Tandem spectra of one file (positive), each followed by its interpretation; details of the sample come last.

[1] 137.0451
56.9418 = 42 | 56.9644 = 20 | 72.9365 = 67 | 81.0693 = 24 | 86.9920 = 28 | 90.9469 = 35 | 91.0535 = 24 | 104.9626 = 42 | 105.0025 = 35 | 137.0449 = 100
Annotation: Composition C5H5N4O+; not identified further. Much of the strong signal is not assigned to this ion. Observed at 5.0 min.

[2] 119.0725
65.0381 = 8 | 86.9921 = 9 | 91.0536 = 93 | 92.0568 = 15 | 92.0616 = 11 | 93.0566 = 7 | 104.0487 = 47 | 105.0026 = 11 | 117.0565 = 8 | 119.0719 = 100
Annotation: Neutral losses: HCN to 92.0616. Small ions: 104.0487 C7H6N+, 91.0536 C7H7+, 65.0381 C5H5+. Observed at 5.0 min.

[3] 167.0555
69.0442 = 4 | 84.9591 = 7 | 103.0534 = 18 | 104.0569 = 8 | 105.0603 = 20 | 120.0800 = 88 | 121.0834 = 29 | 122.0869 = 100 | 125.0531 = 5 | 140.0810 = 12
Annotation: Best ion formula, uncertain: C6H7N4O2+. A better scan would help confirm this. Much of the strong signal is not assigned to this ion. Observed at 5.0 min.

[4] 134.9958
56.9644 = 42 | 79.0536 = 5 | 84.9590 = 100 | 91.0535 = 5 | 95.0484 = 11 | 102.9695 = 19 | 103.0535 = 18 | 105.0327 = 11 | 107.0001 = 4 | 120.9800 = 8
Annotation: Reads as calcium adduct ion (CaC2H7O4+). (p = 0.78). Observed at 5.0 min.

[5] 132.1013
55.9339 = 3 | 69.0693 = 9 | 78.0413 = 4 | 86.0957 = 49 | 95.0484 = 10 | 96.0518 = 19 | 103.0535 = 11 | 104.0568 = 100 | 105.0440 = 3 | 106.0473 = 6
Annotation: Likely formula C6H13NO2 ([M+H]+, ion C6H14NO2+). Much of the strong signal is not assigned to this ion. Observed at 5.0 min.

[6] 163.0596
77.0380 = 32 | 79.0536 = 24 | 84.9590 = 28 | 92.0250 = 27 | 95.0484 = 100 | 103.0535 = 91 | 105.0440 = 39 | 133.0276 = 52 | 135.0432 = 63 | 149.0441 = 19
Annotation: Best ion formula, uncertain: C6H11O5+. This ion alone may not settle the call. Observed at 5.0 min.

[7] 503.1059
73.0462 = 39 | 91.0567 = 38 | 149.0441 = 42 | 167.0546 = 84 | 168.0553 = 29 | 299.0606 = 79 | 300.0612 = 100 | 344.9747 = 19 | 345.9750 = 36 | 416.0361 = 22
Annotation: Likely siloxane background ion. (p = 0.95). Observed at 5.0 min.

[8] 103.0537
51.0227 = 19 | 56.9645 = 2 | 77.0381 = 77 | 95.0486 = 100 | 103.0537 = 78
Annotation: Composition C8H7+; not identified further. Observed at 5.0 min.

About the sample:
Source: Homo sapiens
Acquired on: Orbitrap Fusion Lumos
Study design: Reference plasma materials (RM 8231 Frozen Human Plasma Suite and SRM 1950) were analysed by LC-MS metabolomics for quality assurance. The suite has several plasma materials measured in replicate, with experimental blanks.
Run details: material: plasma (NIST SRM 1950); method: C18 HSS T3, positive mode; extract: cold ethanol protein precipitation
Title: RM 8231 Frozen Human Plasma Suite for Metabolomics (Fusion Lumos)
